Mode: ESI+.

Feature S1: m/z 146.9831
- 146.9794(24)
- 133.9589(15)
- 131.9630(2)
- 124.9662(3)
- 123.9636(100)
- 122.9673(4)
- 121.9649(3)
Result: Likely inorganic or metal-containing ion. It comes off at 10.4 min.

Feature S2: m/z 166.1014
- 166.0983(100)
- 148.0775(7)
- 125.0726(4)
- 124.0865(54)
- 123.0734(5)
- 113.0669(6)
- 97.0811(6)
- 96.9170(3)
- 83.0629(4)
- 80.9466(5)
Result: No confident match or formula. It comes off at 10.4 min.

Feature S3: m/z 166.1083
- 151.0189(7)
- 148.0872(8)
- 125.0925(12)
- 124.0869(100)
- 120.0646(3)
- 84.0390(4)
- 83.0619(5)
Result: Likely formula C7H11N5 ([M+H]+, ion C7H12N5+). A better scan would help confirm this. It comes off at 10.3 min.
Assigned peaks: 124.0869 = C6H10N3+ (CH2N2 lost)
Structure candidates for C7H11N5 [M+H]+, most likely first: 2-(4,6-dimethylpyrimidin-2-yl)guanidine, Cc1cc(C)nc(N=C(N)N)n1 (15%); 2-(2,6-dimethylpyrimidin-4-yl)guanidine, Cc1cc(N=C(N)N)nc(C)n1 (6%); not listed (79%)

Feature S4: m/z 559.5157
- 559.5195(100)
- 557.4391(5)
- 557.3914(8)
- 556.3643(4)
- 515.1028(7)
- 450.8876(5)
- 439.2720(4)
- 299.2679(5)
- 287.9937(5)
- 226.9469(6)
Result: Ion formula C34H68N2NaO2+; adduct and structure open. Another ion of the same compound would help confirm this. It comes off at 10.5 min.

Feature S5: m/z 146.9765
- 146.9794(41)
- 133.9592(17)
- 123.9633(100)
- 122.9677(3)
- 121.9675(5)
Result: Likely inorganic or metal-containing ion. It comes off at 10.3 min.

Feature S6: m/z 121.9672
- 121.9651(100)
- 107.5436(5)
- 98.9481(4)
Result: Likely inorganic or metal-containing ion. A better scan would help confirm this. It comes off at 10.4 min.

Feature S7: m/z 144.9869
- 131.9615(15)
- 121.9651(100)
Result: Likely inorganic or metal-containing ion. It comes off at 10.3 min.

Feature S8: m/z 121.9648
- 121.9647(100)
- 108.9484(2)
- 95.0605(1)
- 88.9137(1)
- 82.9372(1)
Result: Likely inorganic or metal-containing ion. It comes off at 10.2 min.

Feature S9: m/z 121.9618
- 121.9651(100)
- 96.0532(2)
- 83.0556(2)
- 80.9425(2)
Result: Likely inorganic or metal-containing ion. A better scan would help confirm this. It comes off at 10.4 min.

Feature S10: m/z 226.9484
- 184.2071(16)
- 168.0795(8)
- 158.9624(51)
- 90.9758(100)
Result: Likely inorganic or metal-containing ion. A better scan would help confirm this. It comes off at 10.5 min.

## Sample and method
Organism: Homo sapiens
Mass spectrometer: maXis impact HD
Method: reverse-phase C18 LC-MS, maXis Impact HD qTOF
Extract: 90% ethanol-water
Material: stool (fecal swab)
Data set: American Gut Phase 1 - Metabolomics
Tags: human, stool, fecal, metabolome
Accession: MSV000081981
